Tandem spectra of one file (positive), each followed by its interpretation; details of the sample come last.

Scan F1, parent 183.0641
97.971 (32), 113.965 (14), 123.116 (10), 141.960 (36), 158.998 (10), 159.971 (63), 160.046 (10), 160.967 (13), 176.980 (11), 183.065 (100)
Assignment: Reads as inorganic or metal-containing ion. A better scan would help confirm this. RT 4.2 min.

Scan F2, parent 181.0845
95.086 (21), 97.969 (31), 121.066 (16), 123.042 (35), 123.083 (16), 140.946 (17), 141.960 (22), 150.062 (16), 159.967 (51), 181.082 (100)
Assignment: Reads as inorganic or metal-containing ion. A better scan would help confirm this. RT 3.8 min.

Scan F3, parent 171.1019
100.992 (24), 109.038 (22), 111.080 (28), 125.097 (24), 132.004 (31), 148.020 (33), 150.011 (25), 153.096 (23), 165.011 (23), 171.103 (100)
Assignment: Best ion formula, uncertain: C9H15O3+. Some main peaks are unassigned, so the spectrum may be mixed. RT 4.1 min.

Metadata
Instrument: maXis 4G
Run type: blank
Study: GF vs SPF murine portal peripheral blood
